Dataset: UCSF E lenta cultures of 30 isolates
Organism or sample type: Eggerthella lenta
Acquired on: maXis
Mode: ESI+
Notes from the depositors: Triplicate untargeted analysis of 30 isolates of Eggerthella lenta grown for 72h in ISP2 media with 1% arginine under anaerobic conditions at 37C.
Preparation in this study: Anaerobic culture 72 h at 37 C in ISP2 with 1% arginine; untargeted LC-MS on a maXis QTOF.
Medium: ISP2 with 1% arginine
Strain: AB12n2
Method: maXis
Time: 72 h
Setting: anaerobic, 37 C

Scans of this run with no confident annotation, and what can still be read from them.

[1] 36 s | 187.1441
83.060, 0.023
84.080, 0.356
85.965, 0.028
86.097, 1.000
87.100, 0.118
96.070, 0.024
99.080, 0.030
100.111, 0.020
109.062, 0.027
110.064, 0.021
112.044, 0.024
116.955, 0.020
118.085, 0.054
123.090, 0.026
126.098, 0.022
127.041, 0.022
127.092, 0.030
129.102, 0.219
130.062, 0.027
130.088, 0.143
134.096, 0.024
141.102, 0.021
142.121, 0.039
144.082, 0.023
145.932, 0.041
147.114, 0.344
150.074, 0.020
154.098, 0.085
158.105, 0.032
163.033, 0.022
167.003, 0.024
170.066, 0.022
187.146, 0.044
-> Ion formula C9H19N2O2+; adduct and structure open. This scan alone may not settle the call. Confidence 0.95.
Fragment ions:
- 187.146 precursor
- 130.088 C6H12NO2+ (loss of C3H7N)
- 129.102 C6H13N2O+ (loss of C3H6O)
- 86.097 C5H12N+ (loss of C4H7NO2)
- 84.080 C5H10N+ (loss of C4H9NO2)

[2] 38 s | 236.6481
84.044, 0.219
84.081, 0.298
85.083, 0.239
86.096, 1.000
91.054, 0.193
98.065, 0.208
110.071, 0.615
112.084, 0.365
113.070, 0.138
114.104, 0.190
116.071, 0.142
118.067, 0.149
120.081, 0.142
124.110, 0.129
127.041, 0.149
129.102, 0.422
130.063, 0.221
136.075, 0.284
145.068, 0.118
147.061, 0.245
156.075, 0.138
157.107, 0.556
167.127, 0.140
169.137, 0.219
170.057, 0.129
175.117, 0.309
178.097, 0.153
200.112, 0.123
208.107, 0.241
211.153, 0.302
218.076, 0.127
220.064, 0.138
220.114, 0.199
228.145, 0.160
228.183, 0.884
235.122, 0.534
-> Unassigned.

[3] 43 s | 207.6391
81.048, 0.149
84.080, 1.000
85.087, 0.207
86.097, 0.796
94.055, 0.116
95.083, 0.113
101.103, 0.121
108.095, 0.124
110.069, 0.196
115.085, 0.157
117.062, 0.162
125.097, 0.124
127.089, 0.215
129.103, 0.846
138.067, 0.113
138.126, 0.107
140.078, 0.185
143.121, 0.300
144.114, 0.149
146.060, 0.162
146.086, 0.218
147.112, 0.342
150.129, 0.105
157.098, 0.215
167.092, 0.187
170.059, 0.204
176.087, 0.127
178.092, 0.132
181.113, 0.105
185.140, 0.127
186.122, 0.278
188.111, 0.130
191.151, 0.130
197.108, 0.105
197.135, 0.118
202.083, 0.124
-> No confident match or formula.

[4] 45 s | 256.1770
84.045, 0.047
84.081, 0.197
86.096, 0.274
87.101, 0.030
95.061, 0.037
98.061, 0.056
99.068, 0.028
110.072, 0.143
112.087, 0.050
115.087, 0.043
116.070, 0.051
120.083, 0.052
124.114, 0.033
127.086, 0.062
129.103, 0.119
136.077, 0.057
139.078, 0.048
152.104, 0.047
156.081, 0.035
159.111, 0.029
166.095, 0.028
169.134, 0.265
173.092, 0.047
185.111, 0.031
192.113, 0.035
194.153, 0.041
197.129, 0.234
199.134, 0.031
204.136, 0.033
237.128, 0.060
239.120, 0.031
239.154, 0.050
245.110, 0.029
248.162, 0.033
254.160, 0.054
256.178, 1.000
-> Likely formula C11H21N5O2 ([M+H]+, ion C11H22N5O2+). Confidence 0.87.
Ranked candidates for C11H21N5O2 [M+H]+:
- CC(C)C1NC(=O)C(CCCNC(=N)N)NC1=O (in silico), p=11%
- not listed, p=89%
Fragment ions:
- 256.178 precursor
- 197.129 C10H17N2O2+ (loss of CH5N3)
- 194.153 C10H18N4+•
- 192.113 C10H14N3O+ (loss of CH8N2O)
- 169.134 C9H17N2O+ (loss of C2H5N3O)
- 136.077 C8H10NO+ (loss of C3H12N4O)
- 129.103 C6H13N2O+ (loss of C5H9N3O)
- 127.086 C6H11N2O+ (loss of C5H11N3O)
- 116.070 C5H10NO2+ (loss of C6H12N4)
- 115.087 C5H11N2O+ (loss of C6H11N3O)
- 112.087 C5H10N3+ (loss of C6H12N2O2)
- 110.072 C5H8N3+ (loss of C6H14N2O2)
- 98.061 C5H8NO+ (loss of C6H14N4O)
- 95.061 C5H7N2+ (loss of C6H15N3O2)
- 86.096 C5H12N+ (loss of C6H10N4O2)
- 84.081 C5H10N+ (loss of C6H12N4O2)
- 84.045 C4H6NO+ (loss of C7H16N4O)

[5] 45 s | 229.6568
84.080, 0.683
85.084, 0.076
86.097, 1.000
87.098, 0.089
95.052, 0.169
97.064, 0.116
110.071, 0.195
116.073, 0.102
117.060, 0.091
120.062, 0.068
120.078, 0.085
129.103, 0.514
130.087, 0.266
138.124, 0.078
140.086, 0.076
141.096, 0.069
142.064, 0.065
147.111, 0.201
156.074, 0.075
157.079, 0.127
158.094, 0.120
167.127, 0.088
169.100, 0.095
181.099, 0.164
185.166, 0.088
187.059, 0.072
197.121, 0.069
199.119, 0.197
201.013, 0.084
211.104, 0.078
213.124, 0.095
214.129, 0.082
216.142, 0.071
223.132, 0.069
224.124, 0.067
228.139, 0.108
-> Unknown.

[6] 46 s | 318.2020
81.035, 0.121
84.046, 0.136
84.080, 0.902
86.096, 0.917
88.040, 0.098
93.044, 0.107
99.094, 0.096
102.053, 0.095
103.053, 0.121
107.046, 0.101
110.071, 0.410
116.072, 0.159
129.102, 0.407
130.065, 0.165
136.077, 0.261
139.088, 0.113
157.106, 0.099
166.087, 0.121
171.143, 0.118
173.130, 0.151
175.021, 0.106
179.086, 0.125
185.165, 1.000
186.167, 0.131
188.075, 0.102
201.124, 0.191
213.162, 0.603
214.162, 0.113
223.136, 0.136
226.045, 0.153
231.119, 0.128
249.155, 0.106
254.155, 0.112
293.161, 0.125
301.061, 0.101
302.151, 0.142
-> Ion formula probably C14H28N3O5+. Confidence 0.58.
Ranked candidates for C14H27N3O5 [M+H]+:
- Val-Leu-Ser, CC(C)CC(NC(=O)C(N)C(C)C)C(=O)NC(CO)C(=O)O, p=14%
- Leu-Val-Ser, CC(C)CC(N)C(=O)NC(C(=O)NC(CO)C(=O)O)C(C)C, p=9%
- Val-Ile-Ser, CCC(C)C(NC(=O)C(N)C(C)C)C(=O)NC(CO)C(=O)O, p=8%
- Ile-Val-Ser, CCC(C)C(N)C(=O)NC(C(=O)NC(CO)C(=O)O)C(C)C, p=7%
- Ser-Leu-Val, CC(C)CC(NC(=O)C(N)CO)C(=O)NC(C(=O)O)C(C)C, p=4%
- not listed, p=58%
Fragment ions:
- 201.124 C9H17N2O3+ (loss of C5H11NO2)
- 185.165 C10H21N2O+ (loss of C4H7NO4)
- 166.087 C9H12NO2+ (loss of C5H16N2O3)
- 139.088 C7H11N2O+ (loss of C7H17NO4)
- 136.077 C8H10NO+ (loss of C6H18N2O4)
- 130.065 C9H8N+ (loss of C5H20N2O5)
- 129.102 C6H13N2O+ (loss of C8H15NO4)
- 110.071 C5H8N3+
- 107.046 C2H7N2O3+
- 93.044 C5H5N2+
- 88.040 C3H6NO2+
- 86.096 C5H12N+
- 84.080 C5H10N+

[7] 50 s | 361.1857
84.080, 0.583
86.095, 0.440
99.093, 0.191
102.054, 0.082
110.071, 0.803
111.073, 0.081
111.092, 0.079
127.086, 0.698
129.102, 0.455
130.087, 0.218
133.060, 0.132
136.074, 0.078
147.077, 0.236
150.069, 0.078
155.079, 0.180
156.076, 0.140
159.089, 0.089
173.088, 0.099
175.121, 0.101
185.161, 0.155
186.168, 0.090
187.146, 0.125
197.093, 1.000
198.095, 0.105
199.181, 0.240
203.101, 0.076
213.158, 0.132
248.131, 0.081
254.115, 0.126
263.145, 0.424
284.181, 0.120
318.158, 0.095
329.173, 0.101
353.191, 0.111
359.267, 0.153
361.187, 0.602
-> By mass alone: 156.076 C6H10N3O2+, 111.092 C6H11N2+, 110.071 C5H8N3+, 99.093 C5H11N2+, 84.080 C5H10N+.

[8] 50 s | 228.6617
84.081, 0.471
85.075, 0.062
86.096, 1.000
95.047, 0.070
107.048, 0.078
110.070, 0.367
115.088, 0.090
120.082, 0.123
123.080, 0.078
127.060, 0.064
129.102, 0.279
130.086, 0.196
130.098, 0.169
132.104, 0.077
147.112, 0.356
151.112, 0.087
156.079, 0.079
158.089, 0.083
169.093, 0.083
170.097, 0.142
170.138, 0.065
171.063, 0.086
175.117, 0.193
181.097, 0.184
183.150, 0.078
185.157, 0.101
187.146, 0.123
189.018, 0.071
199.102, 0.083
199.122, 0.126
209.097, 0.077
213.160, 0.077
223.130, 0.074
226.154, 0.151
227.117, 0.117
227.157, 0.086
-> Unknown.

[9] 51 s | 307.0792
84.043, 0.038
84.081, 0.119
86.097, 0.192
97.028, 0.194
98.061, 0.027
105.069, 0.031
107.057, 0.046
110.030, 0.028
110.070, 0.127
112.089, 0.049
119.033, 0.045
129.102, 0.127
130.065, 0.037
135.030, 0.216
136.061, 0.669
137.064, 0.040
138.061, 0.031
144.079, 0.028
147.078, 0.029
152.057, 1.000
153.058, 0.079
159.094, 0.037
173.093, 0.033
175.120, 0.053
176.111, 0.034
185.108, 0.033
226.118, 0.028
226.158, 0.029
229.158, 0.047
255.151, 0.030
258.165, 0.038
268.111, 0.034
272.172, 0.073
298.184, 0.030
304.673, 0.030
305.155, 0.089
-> By mass alone: 86.097 C5H12N+, 84.081 C5H10N+.

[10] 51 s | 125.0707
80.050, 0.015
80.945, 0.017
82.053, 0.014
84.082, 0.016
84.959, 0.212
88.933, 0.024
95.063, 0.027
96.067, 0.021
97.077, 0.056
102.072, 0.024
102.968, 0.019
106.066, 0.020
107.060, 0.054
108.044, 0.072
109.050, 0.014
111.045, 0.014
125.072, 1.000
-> Ion formula C6H9N2O+; adduct and structure open. This scan alone may not settle the call.

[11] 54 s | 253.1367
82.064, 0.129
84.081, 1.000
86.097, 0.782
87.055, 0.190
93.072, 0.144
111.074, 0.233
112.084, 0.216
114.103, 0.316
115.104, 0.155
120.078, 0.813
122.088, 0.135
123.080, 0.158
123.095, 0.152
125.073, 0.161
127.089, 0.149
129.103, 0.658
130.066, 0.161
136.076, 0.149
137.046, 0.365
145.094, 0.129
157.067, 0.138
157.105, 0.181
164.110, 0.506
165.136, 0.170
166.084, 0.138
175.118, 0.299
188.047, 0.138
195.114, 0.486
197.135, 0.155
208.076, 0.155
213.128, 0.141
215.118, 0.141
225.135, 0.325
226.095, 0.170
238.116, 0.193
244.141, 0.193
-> By mass alone: 129.103 C6H13N2O+, 87.055 C3H7N2O+, 86.097 C5H12N+, 84.081 C5H10N+.

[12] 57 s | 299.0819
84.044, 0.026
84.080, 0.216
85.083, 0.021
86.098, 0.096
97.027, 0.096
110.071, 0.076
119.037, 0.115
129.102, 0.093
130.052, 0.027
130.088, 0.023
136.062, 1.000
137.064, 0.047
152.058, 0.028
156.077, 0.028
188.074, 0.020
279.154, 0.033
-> Ion formula probably C11H15N4O4S+. The call may need more than this one scan.

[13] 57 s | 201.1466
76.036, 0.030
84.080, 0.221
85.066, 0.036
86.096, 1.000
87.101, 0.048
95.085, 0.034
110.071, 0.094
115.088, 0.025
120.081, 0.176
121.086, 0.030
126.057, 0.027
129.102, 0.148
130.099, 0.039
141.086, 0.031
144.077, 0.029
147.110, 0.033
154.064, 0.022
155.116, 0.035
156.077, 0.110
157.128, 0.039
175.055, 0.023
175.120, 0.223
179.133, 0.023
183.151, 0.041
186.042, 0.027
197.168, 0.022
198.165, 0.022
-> By mass alone: 110.071 C5H8N3+.

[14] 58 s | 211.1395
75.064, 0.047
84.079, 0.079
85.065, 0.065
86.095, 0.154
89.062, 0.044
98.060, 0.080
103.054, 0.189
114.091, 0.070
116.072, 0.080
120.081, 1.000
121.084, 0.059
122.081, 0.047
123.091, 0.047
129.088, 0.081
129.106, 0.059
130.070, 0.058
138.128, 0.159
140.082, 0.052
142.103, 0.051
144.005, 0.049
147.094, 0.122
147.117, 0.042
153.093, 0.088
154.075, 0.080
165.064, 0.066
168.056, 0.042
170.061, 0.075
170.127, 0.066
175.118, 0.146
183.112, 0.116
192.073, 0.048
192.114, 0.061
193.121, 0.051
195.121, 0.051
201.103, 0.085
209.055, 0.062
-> Losses from the precursor: 2 H2O to 175.118. By mass alone: 138.128 C9H16N+.

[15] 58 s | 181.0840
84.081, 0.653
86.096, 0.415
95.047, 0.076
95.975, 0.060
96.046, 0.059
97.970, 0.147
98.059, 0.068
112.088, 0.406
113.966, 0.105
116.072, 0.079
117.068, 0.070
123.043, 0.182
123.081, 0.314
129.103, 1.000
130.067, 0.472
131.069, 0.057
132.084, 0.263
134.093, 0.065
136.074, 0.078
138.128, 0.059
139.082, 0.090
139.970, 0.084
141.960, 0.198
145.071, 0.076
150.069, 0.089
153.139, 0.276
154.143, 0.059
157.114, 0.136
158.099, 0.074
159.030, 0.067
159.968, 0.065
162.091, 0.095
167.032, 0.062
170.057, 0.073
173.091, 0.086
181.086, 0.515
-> By mass alone: 116.072 C5H10NO2+.

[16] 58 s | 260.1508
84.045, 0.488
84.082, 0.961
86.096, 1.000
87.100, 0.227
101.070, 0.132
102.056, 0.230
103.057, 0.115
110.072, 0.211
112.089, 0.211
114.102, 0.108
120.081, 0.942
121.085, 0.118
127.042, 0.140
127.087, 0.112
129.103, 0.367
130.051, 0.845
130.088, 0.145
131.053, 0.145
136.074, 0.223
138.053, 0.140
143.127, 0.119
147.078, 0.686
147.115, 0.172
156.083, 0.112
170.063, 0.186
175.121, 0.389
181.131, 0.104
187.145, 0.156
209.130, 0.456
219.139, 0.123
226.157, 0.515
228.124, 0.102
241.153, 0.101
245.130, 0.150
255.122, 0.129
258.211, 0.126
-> Ion formula probably C13H18N5O+. The call may need more than this one scan.
